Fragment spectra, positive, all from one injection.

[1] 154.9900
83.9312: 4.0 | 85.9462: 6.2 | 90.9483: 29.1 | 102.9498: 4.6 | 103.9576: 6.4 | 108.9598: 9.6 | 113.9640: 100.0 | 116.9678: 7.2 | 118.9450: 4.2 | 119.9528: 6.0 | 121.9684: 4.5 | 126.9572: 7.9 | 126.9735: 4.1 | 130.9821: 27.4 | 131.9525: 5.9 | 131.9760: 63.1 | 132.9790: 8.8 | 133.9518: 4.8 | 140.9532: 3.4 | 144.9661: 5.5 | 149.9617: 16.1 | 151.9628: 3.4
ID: Likely inorganic or metal-containing ion. Confidence 0.80. RT = 0.6 min

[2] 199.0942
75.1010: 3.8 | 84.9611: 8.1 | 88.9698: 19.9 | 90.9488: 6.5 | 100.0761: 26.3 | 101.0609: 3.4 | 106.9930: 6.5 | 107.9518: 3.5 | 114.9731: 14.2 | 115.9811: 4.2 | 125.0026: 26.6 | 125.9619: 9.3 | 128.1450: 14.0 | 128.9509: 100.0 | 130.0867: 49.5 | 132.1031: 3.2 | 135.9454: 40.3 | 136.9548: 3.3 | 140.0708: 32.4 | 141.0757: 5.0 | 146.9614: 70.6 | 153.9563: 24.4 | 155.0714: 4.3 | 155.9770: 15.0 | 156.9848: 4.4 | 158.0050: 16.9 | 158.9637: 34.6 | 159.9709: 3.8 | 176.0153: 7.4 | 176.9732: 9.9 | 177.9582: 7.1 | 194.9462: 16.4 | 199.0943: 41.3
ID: Low-mass fragments fit 130.0867 C6H12NO2+. RT = 2.1 min

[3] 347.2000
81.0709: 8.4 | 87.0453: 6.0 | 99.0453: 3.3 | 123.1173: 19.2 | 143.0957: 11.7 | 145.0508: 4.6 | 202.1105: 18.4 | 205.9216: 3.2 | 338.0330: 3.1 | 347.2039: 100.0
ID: Low-mass fragments fit 123.1173 C9H15+, 81.0709 C6H9+. RT = 2.4 min

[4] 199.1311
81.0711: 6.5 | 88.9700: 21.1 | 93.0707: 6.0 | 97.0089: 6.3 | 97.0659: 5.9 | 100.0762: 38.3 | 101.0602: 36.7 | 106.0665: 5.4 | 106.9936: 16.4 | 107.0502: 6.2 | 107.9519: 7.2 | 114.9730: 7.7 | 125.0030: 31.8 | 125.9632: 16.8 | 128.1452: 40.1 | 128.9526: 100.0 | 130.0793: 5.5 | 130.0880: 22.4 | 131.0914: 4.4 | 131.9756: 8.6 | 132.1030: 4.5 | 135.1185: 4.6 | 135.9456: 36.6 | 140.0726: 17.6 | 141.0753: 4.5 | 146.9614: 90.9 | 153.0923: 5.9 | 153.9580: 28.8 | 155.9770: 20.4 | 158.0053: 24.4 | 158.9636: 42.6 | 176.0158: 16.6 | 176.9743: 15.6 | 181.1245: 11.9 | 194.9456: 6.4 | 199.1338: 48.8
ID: Low-mass fragments fit 153.0923 C9H13O2+. RT = 2.9 min

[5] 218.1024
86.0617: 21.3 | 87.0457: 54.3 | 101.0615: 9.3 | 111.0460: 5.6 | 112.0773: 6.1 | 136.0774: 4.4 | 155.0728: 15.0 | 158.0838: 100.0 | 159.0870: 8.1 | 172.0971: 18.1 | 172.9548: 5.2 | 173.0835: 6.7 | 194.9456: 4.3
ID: Tentative composition C9H16NO5+. The call may need more than this one scan. Much of the strong signal is not assigned to this ion. RT = 3.3 min

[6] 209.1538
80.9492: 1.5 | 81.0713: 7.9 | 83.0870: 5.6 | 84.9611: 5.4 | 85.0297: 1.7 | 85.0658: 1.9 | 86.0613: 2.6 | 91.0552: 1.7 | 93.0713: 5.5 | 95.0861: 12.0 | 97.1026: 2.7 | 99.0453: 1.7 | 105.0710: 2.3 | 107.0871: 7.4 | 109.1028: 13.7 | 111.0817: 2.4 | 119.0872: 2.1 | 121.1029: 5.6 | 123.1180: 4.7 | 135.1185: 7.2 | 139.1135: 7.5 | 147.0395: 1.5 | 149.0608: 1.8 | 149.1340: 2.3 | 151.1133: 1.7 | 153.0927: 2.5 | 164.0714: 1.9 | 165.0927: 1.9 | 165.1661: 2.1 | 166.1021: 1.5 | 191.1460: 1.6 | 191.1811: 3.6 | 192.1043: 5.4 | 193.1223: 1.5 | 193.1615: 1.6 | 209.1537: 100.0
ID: Composition C13H21O2+; not identified further. RT = 4.8 min

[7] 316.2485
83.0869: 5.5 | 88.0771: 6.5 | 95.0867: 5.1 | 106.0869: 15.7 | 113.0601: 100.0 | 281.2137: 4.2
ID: Tentative composition C17H34NO4+. Confidence 0.72. RT = 4.9 min.
Fragment ions: 83.0869: C6H11+; 95.0867: C7H11+; 106.0869: C4H12NO2+; 113.0601: C6H9O2+

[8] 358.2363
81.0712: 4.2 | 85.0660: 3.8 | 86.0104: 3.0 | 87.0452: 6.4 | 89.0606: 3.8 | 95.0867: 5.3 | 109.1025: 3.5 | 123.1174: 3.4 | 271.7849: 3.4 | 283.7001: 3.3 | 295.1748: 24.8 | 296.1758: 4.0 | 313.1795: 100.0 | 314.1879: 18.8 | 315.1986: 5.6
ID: Precursor loses C2H7N to 313.1795. Low-mass fragments fit 95.0867 C7H11+, 87.0452 C4H7O2+. RT = 5.0 min

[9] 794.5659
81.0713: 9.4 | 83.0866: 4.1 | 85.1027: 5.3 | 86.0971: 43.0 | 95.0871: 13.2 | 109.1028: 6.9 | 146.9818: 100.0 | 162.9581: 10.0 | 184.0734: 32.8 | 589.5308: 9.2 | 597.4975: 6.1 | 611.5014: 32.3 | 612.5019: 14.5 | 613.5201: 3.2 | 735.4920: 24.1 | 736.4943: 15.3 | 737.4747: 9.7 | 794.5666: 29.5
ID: Tentative composition C43H82NNaO8P+. Confidence 0.67. RT = 5.7 min.
Fragment ions: 83.0866: C6H11+; 86.0971: C5H12N+; 146.9818: C2H5NaO4P+; 736.4943: C39H72NNaO8P+ loss of C4H10; 794.5666: C43H82NNaO8P+ precursor

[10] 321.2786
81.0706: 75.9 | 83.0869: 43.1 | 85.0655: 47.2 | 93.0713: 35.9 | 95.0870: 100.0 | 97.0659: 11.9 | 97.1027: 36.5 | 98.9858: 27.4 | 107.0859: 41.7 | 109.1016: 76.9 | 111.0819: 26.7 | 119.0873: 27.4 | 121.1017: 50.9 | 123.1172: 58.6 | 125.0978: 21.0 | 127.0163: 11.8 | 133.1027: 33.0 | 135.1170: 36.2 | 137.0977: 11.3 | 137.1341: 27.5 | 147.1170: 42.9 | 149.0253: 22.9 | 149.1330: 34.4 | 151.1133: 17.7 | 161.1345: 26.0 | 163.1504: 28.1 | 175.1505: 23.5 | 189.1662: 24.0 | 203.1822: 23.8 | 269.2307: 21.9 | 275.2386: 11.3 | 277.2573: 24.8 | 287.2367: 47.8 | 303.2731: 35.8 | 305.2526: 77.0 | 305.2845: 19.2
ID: Precursor loses C2H6O to 275.2386. Low-mass fragments fit 149.1330 C11H17+, 147.1170 C11H15+, 135.1170 C10H15+, 123.1172 C9H15+, 121.1017 C9H13+, 109.1016 C8H13+, 107.0859 C8H11+, 97.0659 C6H9O+, 85.0655 C5H9O+, 81.0706 C6H9+. RT = 5.7 min

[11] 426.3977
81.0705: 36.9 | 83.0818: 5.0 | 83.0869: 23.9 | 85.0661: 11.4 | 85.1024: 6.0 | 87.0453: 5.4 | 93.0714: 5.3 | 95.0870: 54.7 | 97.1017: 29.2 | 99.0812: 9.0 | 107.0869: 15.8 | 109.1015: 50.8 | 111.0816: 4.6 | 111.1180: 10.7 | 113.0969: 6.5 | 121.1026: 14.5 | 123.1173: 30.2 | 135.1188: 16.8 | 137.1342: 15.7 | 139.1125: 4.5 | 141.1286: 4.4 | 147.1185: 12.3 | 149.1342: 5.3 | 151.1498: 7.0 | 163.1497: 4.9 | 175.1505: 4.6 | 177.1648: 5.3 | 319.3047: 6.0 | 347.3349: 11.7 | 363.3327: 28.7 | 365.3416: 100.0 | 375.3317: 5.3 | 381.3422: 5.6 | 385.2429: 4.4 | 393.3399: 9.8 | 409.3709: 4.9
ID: Low-mass fragments fit 123.1173 C9H15+, 113.0969 C7H13O+, 111.1180 C8H15+, 109.1015 C8H13+, 99.0812 C6H11O+, 97.1017 C7H13+, 81.0705 C6H9+. RT = 5.8 min

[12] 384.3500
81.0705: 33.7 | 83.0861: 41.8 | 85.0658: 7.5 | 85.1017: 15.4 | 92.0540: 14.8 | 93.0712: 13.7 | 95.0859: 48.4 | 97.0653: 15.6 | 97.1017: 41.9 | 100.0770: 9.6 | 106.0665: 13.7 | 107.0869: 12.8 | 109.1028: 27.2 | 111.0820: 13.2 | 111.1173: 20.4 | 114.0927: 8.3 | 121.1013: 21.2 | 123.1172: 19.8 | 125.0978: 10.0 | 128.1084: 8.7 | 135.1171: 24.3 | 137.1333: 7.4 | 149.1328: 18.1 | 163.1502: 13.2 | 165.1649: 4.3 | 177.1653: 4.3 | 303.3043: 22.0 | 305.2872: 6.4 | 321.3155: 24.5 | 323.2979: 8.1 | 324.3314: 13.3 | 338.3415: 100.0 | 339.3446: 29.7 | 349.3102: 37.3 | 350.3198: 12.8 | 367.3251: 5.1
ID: Precursor loses C2H4O2 to 324.3314. Low-mass fragments fit 149.1328 C11H17+, 137.1333 C10H17+, 135.1171 C10H15+, 123.1172 C9H15+, 121.1013 C9H13+, 111.1173 C8H15+, 97.1017 C7H13+, 97.0653 C6H9O+, 95.0859 C7H11+, 85.1017 C6H13+, 85.0658 C5H9O+, 83.0861 C6H11+, 81.0705 C6H9+. RT = 5.8 min

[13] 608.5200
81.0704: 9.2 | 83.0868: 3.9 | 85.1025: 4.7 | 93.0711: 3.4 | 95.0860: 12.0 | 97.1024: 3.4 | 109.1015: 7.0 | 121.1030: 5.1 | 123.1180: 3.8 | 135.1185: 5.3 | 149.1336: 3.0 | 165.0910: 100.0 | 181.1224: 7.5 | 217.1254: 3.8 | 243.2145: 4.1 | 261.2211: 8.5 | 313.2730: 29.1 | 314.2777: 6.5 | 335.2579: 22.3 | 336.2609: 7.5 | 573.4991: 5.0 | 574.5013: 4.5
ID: Low-mass fragments fit 109.1015 C8H13+, 95.0860 C7H11+, 81.0704 C6H9+. RT = 5.9 min

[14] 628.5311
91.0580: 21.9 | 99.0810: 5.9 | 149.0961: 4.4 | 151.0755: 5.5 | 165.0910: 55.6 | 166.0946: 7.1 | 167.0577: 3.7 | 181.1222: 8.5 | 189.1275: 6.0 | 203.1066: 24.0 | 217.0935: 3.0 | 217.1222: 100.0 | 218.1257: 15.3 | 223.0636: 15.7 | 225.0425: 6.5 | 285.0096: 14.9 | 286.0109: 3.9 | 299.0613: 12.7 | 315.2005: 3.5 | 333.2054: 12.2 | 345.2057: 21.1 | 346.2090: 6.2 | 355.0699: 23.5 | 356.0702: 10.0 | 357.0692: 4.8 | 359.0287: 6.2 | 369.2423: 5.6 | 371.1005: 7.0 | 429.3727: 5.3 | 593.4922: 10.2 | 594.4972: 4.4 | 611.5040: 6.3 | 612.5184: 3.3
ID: C40H70NO4+; most likely C40H66O4 as [M+NH4]+. No structure assigned. Confidence 0.76. RT = 5.9 min.
Fragment ions: 99.0810: C6H11O+; 149.0961: C10H13O+; 151.0755: C9H11O2+; 165.0910: C10H13O2+; 181.1222: C11H17O2+; 189.1275: C13H17O+; 203.1066: C13H15O2+; 217.1222: C14H17O2+; 429.3727: C29H49O2+; 611.5040: C40H67O4+ loss of NH3

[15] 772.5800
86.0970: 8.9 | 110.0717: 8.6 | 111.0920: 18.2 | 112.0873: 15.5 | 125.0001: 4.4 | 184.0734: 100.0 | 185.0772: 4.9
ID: Low-mass fragments fit 112.0873 C5H10N3+, 111.0920 C6H11N2+, 110.0717 C5H8N3+, 86.0970 C5H12N+. RT = 5.9 min

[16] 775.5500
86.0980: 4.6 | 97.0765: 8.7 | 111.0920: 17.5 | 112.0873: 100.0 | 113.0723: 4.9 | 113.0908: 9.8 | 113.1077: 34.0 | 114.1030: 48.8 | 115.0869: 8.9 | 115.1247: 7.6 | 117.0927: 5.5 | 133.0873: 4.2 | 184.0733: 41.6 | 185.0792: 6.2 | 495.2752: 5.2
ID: Low-mass fragments fit 115.0869 C5H11N2O+, 114.1030 C5H12N3+, 113.1077 C6H13N2+, 112.0873 C5H10N3+, 111.0920 C6H11N2+, 97.0765 C5H9N2+. RT = 5.9 min

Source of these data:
MS platform: Q-Exactive
Study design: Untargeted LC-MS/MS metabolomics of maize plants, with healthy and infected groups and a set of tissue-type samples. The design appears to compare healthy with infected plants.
Method: Q-Exactive LC-MS/MS
Run type: blank
Data set: 3D-Maize I
Accession: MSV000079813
